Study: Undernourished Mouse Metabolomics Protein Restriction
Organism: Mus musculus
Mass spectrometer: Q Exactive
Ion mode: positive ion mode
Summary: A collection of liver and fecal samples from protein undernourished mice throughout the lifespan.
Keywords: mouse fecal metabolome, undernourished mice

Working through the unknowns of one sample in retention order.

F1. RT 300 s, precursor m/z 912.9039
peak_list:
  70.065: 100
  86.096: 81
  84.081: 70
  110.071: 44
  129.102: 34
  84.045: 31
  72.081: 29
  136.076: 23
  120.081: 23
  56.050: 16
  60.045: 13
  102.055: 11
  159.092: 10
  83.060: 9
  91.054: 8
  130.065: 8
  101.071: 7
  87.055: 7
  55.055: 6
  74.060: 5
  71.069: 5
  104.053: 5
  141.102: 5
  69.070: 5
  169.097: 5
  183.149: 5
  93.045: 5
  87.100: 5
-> Low-mass fragments fit 159.092 C10H11N2+, 141.102 C7H13N2O+, 136.076 C8H10NO+, 130.065 C9H8N+, 129.102 C6H13N2O+, 120.081 C8H10N+, 110.071 C5H8N3+, 102.055 C4H8NO2+, 101.071 C4H9N2O+, 91.054 C7H7+, 87.055 C3H7N2O+, 86.096 C5H12N+, 84.081 C5H10N+, 84.045 C4H6NO+, 83.060 C4H7N2+, 74.060 C3H8NO+, 72.081 C4H10N+, 70.065 C4H8N+, 69.070 C5H9+, 60.045 C2H6NO+, 56.050 C3H6N+, 55.055 C4H7+. No confident formula. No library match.

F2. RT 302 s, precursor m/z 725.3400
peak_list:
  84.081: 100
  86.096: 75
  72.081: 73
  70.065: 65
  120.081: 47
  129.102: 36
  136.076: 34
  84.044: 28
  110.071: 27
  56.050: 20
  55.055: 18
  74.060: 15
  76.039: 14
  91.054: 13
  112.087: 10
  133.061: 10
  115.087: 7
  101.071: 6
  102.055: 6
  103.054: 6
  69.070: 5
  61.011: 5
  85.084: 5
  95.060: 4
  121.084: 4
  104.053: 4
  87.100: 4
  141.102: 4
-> Low-mass fragments fit 136.076 C8H10NO+, 129.102 C6H13N2O+, 120.081 C8H10N+, 115.087 C5H11N2O+, 112.087 C5H10N3+, 110.071 C5H8N3+, 103.054 C8H7+, 102.055 C4H8NO2+, 101.071 C4H9N2O+, 91.054 C7H7+, 86.096 C5H12N+, 84.081 C5H10N+, 84.044 C4H6NO+, 76.039 C2H6NO2+, 74.060 C3H8NO+, 72.081 C4H10N+, 70.065 C4H8N+, 69.070 C5H9+, 56.050 C3H6N+, 55.055 C4H7+. No confident formula. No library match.

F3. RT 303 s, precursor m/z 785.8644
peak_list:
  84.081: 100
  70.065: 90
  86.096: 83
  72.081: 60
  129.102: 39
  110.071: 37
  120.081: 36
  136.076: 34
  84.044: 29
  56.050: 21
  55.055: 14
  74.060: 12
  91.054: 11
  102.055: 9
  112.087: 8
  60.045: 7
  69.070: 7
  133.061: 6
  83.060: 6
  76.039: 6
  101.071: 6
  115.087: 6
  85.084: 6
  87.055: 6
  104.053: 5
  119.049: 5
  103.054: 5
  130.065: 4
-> Low-mass fragments fit 136.076 C8H10NO+, 129.102 C6H13N2O+, 120.081 C8H10N+, 115.087 C5H11N2O+, 112.087 C5H10N3+, 110.071 C5H8N3+, 102.055 C4H8NO2+, 101.071 C4H9N2O+, 91.054 C7H7+, 87.055 C3H7N2O+, 86.096 C5H12N+, 84.081 C5H10N+, 84.044 C4H6NO+, 83.060 C4H7N2+, 76.039 C2H6NO2+, 74.060 C3H8NO+, 72.081 C4H10N+, 70.065 C4H8N+, 69.070 C5H9+, 60.045 C2H6NO+, 56.050 C3H6N+, 55.055 C4H7+. No confident formula. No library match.

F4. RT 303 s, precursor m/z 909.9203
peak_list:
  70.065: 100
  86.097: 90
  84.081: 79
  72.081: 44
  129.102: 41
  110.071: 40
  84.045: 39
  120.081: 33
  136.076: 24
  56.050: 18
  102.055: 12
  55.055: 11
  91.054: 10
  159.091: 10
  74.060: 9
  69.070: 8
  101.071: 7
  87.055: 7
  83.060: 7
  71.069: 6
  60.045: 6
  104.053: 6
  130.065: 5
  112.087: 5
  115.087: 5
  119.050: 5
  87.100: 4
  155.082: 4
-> Low-mass fragments fit 159.091 C10H11N2+, 136.076 C8H10NO+, 130.065 C9H8N+, 129.102 C6H13N2O+, 120.081 C8H10N+, 110.071 C5H8N3+, 102.055 C4H8NO2+, 101.071 C4H9N2O+, 91.054 C7H7+, 87.055 C3H7N2O+, 86.097 C5H12N+, 84.081 C5H10N+, 84.045 C4H6NO+, 83.060 C4H7N2+, 74.060 C3H8NO+, 72.081 C4H10N+, 70.065 C4H8N+, 69.070 C5H9+, 60.045 C2H6NO+, 56.050 C3H6N+, 55.055 C4H7+. No confident formula. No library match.

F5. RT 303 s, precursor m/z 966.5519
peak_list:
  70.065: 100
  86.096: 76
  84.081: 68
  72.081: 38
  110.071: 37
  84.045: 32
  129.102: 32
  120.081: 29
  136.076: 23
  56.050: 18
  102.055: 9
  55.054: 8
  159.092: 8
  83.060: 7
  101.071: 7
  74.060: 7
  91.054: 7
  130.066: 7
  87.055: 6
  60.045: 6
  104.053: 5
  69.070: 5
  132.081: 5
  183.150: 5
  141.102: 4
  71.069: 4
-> Low-mass fragments fit 159.092 C10H11N2+, 136.076 C8H10NO+, 130.066 C9H8N+, 129.102 C6H13N2O+, 120.081 C8H10N+, 110.071 C5H8N3+, 102.055 C4H8NO2+, 101.071 C4H9N2O+, 91.054 C7H7+, 87.055 C3H7N2O+, 86.096 C5H12N+, 84.081 C5H10N+, 84.045 C4H6NO+, 83.060 C4H7N2+, 74.060 C3H8NO+, 72.081 C4H10N+, 70.065 C4H8N+, 69.070 C5H9+, 60.045 C2H6NO+, 56.050 C3H6N+, 55.054 C4H7+. No confident formula. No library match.

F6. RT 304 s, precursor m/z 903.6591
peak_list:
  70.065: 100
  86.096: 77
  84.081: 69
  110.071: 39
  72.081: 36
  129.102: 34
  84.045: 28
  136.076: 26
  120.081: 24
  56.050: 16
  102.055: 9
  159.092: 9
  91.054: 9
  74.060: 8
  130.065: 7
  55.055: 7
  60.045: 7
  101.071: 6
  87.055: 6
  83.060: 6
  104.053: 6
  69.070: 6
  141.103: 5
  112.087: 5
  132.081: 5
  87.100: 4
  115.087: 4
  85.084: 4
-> Low-mass fragments fit 159.092 C10H11N2+, 141.103 C7H13N2O+, 136.076 C8H10NO+, 130.065 C9H8N+, 129.102 C6H13N2O+, 120.081 C8H10N+, 110.071 C5H8N3+, 102.055 C4H8NO2+, 101.071 C4H9N2O+, 91.054 C7H7+, 87.055 C3H7N2O+, 86.096 C5H12N+, 84.081 C5H10N+, 84.045 C4H6NO+, 83.060 C4H7N2+, 74.060 C3H8NO+, 72.081 C4H10N+, 70.065 C4H8N+, 69.070 C5H9+, 60.045 C2H6NO+, 56.050 C3H6N+, 55.055 C4H7+. No confident formula. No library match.

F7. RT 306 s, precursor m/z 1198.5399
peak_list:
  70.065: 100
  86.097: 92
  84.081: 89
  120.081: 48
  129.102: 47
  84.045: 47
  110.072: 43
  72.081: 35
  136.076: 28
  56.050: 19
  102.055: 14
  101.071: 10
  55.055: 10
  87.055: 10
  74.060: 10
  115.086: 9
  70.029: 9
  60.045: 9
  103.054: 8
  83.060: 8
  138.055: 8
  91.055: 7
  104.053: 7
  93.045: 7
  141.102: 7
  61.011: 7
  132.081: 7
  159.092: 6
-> Low-mass fragments fit 159.092 C10H11N2+, 141.102 C7H13N2O+, 138.055 C7H8NO2+, 136.076 C8H10NO+, 132.081 C9H10N+, 129.102 C6H13N2O+, 120.081 C8H10N+, 115.086 C5H11N2O+, 110.072 C5H8N3+, 103.054 C8H7+, 102.055 C4H8NO2+, 101.071 C4H9N2O+, 93.045 C5H5N2+, 91.055 C7H7+, 87.055 C3H7N2O+, 86.097 C5H12N+, 84.081 C5H10N+, 84.045 C4H6NO+, 83.060 C4H7N2+, 74.060 C3H8NO+, 72.081 C4H10N+, 70.065 C4H8N+, 70.029 C3H4NO+, 60.045 C2H6NO+, 56.050 C3H6N+, 55.055 C4H7+. No confident formula. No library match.

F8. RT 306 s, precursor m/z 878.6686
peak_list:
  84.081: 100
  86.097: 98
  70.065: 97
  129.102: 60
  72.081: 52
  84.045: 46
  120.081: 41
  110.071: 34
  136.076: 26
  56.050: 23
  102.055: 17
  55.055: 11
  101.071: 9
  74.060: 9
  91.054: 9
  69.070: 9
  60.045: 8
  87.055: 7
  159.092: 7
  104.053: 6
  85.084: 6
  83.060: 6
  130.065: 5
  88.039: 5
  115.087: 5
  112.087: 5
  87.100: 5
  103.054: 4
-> Low-mass fragments fit 159.092 C10H11N2+, 136.076 C8H10NO+, 130.065 C9H8N+, 129.102 C6H13N2O+, 120.081 C8H10N+, 115.087 C5H11N2O+, 112.087 C5H10N3+, 110.071 C5H8N3+, 102.055 C4H8NO2+, 101.071 C4H9N2O+, 91.054 C7H7+, 88.039 C3H6NO2+, 87.055 C3H7N2O+, 86.097 C5H12N+, 84.081 C5H10N+, 84.045 C4H6NO+, 83.060 C4H7N2+, 74.060 C3H8NO+, 72.081 C4H10N+, 70.065 C4H8N+, 69.070 C5H9+, 60.045 C2H6NO+, 56.050 C3H6N+, 55.055 C4H7+. No confident formula. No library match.

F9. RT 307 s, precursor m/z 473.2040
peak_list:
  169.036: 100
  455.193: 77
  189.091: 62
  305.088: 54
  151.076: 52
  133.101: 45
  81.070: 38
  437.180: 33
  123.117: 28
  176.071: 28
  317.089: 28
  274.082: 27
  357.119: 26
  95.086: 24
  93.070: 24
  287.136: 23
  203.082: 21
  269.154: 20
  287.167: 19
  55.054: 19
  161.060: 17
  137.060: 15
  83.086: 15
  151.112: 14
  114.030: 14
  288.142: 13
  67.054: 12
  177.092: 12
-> Precursor loses H2O to 455.193. Low-mass fragments fit 133.101 C10H13+, 123.117 C9H15+, 95.086 C7H11+, 93.070 C7H9+, 83.086 C6H11+, 81.070 C6H9+, 67.054 C5H7+, 55.054 C4H7+. Formula candidates: C23H29N4O7+, score 0.47. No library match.

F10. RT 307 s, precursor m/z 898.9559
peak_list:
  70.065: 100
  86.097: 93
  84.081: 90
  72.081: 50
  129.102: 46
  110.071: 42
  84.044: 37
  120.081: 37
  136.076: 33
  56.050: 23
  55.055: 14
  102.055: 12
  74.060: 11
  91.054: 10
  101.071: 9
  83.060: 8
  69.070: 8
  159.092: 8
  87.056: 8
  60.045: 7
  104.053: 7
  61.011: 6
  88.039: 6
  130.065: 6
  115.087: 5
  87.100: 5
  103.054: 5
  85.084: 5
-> Low-mass fragments fit 159.092 C10H11N2+, 136.076 C8H10NO+, 130.065 C9H8N+, 129.102 C6H13N2O+, 120.081 C8H10N+, 115.087 C5H11N2O+, 110.071 C5H8N3+, 102.055 C4H8NO2+, 101.071 C4H9N2O+, 91.054 C7H7+, 88.039 C3H6NO2+, 87.056 C3H7N2O+, 86.097 C5H12N+, 84.081 C5H10N+, 84.044 C4H6NO+, 83.060 C4H7N2+, 74.060 C3H8NO+, 72.081 C4H10N+, 70.065 C4H8N+, 69.070 C5H9+, 60.045 C2H6NO+, 56.050 C3H6N+, 55.055 C4H7+. No confident formula. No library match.

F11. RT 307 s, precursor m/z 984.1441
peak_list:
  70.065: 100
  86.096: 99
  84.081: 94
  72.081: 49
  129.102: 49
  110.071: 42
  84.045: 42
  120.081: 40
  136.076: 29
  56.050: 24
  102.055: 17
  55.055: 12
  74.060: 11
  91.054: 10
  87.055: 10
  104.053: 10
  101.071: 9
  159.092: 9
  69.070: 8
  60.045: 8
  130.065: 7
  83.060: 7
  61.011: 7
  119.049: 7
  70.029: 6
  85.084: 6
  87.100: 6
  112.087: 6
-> Low-mass fragments fit 159.092 C10H11N2+, 136.076 C8H10NO+, 130.065 C9H8N+, 129.102 C6H13N2O+, 120.081 C8H10N+, 112.087 C5H10N3+, 110.071 C5H8N3+, 102.055 C4H8NO2+, 101.071 C4H9N2O+, 91.054 C7H7+, 87.055 C3H7N2O+, 86.096 C5H12N+, 84.081 C5H10N+, 84.045 C4H6NO+, 83.060 C4H7N2+, 74.060 C3H8NO+, 72.081 C4H10N+, 70.065 C4H8N+, 70.029 C3H4NO+, 69.070 C5H9+, 60.045 C2H6NO+, 56.050 C3H6N+, 55.055 C4H7+. No confident formula. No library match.

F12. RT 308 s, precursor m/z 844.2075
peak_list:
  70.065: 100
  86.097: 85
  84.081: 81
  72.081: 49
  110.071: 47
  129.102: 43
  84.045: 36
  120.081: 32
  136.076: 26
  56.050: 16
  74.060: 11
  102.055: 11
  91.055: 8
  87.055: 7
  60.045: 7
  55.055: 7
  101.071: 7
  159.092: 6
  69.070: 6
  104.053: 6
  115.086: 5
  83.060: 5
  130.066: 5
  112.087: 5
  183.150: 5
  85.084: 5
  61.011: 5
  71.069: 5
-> Low-mass fragments fit 159.092 C10H11N2+, 136.076 C8H10NO+, 130.066 C9H8N+, 129.102 C6H13N2O+, 120.081 C8H10N+, 115.086 C5H11N2O+, 110.071 C5H8N3+, 102.055 C4H8NO2+, 101.071 C4H9N2O+, 91.055 C7H7+, 87.055 C3H7N2O+, 86.097 C5H12N+, 84.081 C5H10N+, 84.045 C4H6NO+, 83.060 C4H7N2+, 74.060 C3H8NO+, 72.081 C4H10N+, 70.065 C4H8N+, 69.070 C5H9+, 60.045 C2H6NO+, 56.050 C3H6N+, 55.055 C4H7+. No confident formula. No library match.

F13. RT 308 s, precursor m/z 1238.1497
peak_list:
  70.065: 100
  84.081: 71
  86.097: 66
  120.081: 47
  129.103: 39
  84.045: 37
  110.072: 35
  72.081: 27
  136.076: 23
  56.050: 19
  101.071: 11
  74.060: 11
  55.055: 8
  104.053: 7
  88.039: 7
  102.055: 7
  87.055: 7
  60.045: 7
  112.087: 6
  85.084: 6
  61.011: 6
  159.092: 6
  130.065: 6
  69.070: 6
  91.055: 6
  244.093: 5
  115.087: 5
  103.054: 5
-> Low-mass fragments fit 159.092 C10H11N2+, 136.076 C8H10NO+, 130.065 C9H8N+, 129.103 C6H13N2O+, 120.081 C8H10N+, 112.087 C5H10N3+, 110.072 C5H8N3+, 102.055 C4H8NO2+, 101.071 C4H9N2O+, 91.055 C7H7+, 88.039 C3H6NO2+, 87.055 C3H7N2O+, 86.097 C5H12N+, 84.081 C5H10N+, 84.045 C4H6NO+, 74.060 C3H8NO+, 72.081 C4H10N+, 70.065 C4H8N+, 69.070 C5H9+, 60.045 C2H6NO+, 56.050 C3H6N+, 55.055 C4H7+. No confident formula. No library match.

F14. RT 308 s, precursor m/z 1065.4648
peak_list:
  70.065: 100  # C4H8N+
  86.097: 95  # C5H12N+
  84.081: 85  # C5H10N+
  84.044: 51  # C4H6NO+
  129.103: 45  # C6H13N2O+
  120.081: 41  # C8H10N+
  72.081: 40  # C4H10N+
  110.072: 36  # C5H8N3+
  136.076: 33  # C8H10NO+
  56.050: 27  # C3H6N+
  102.055: 12  # C4H8NO2+
  104.053: 11
  101.071: 10  # C4H9N2O+
  91.055: 10  # C7H7+
  60.045: 10  # C2H6NO+
  159.091: 9  # C10H11N2+
  74.060: 9  # C3H8NO+
  55.055: 8  # C4H7+
  83.060: 8  # C4H7N2+
  69.070: 7  # C5H9+
  138.055: 6  # C7H8NO2+
  61.011: 6
  126.055: 6  # C6H8NO2+
  130.066: 6  # C9H8N+
  129.066: 5  # C5H9N2O2+
  70.029: 5  # C3H4NO+
  85.084: 5
  87.055: 5  # C3H7N2O+
-> Best ion formula, uncertain: C48H65N12O16+. Estimated probability 0.52.

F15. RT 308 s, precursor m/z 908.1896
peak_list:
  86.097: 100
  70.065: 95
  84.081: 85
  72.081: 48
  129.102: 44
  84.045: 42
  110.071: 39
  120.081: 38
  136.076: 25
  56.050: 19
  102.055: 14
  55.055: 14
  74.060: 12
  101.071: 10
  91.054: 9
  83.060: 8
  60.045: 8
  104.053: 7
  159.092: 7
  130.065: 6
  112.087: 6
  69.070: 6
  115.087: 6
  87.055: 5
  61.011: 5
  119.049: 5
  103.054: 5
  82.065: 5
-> Low-mass fragments fit 159.092 C10H11N2+, 136.076 C8H10NO+, 130.065 C9H8N+, 129.102 C6H13N2O+, 120.081 C8H10N+, 115.087 C5H11N2O+, 112.087 C5H10N3+, 110.071 C5H8N3+, 102.055 C4H8NO2+, 101.071 C4H9N2O+, 91.054 C7H7+, 87.055 C3H7N2O+, 86.097 C5H12N+, 84.081 C5H10N+, 84.045 C4H6NO+, 83.060 C4H7N2+, 74.060 C3H8NO+, 72.081 C4H10N+, 70.065 C4H8N+, 69.070 C5H9+, 60.045 C2H6NO+, 56.050 C3H6N+, 55.055 C4H7+. No confident formula. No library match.

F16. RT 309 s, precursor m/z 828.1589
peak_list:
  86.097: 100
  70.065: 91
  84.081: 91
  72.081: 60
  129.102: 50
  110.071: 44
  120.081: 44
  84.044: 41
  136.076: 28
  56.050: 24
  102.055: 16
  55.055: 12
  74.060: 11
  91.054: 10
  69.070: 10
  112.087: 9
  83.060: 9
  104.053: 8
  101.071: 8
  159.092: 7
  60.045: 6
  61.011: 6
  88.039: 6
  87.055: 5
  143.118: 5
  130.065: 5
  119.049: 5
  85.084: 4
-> Low-mass fragments fit 159.092 C10H11N2+, 143.118 C7H15N2O+, 136.076 C8H10NO+, 129.102 C6H13N2O+, 120.081 C8H10N+, 112.087 C5H10N3+, 110.071 C5H8N3+, 102.055 C4H8NO2+, 101.071 C4H9N2O+, 91.054 C7H7+, 88.039 C3H6NO2+, 87.055 C3H7N2O+, 86.097 C5H12N+, 84.081 C5H10N+, 84.044 C4H6NO+, 83.060 C4H7N2+, 74.060 C3H8NO+, 72.081 C4H10N+, 70.065 C4H8N+, 69.070 C5H9+, 60.045 C2H6NO+, 56.050 C3H6N+, 55.055 C4H7+. No confident formula. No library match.

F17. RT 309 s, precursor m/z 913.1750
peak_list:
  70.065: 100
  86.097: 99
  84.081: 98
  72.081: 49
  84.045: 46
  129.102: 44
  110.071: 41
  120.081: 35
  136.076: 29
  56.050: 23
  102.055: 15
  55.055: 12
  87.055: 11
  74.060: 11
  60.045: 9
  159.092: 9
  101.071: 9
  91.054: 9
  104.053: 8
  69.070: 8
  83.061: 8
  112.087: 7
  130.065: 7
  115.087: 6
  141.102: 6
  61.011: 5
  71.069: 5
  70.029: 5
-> Low-mass fragments fit 159.092 C10H11N2+, 141.102 C7H13N2O+, 136.076 C8H10NO+, 130.065 C9H8N+, 129.102 C6H13N2O+, 120.081 C8H10N+, 115.087 C5H11N2O+, 110.071 C5H8N3+, 102.055 C4H8NO2+, 101.071 C4H9N2O+, 91.054 C7H7+, 87.055 C3H7N2O+, 86.097 C5H12N+, 84.081 C5H10N+, 84.045 C4H6NO+, 83.061 C4H7N2+, 74.060 C3H8NO+, 72.081 C4H10N+, 70.065 C4H8N+, 70.029 C3H4NO+, 69.070 C5H9+, 60.045 C2H6NO+, 56.050 C3H6N+, 55.055 C4H7+. No confident formula. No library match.

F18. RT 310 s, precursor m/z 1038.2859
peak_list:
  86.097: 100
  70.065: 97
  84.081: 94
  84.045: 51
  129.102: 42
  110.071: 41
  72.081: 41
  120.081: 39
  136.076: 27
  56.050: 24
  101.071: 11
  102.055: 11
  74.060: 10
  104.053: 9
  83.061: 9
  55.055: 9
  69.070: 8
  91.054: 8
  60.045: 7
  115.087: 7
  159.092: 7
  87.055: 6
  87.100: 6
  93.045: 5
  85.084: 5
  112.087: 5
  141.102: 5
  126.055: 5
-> Low-mass fragments fit 159.092 C10H11N2+, 136.076 C8H10NO+, 129.102 C6H13N2O+, 120.081 C8H10N+, 115.087 C5H11N2O+, 112.087 C5H10N3+, 110.071 C5H8N3+, 102.055 C4H8NO2+, 101.071 C4H9N2O+, 93.045 C5H5N2+, 91.054 C7H7+, 87.055 C3H7N2O+, 86.097 C5H12N+, 84.081 C5H10N+, 84.045 C4H6NO+, 83.061 C4H7N2+, 74.060 C3H8NO+, 72.081 C4H10N+, 70.065 C4H8N+, 69.070 C5H9+, 60.045 C2H6NO+, 56.050 C3H6N+, 55.055 C4H7+. No confident formula. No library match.

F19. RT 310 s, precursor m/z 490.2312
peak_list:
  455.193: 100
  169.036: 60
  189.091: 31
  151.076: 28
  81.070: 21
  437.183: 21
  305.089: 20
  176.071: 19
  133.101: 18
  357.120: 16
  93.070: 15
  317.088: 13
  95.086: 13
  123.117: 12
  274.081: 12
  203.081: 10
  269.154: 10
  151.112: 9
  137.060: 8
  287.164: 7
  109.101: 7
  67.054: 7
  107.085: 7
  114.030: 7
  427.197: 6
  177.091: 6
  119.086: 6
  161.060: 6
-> Precursor loses H2O + NH3 to 455.193. Low-mass fragments fit 151.112 C10H15O+, 133.101 C10H13+, 123.117 C9H15+, 119.086 C9H11+, 109.101 C8H13+, 107.085 C8H11+, 95.086 C7H11+, 93.070 C7H9+, 81.070 C6H9+, 67.054 C5H7+. No confident formula. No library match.
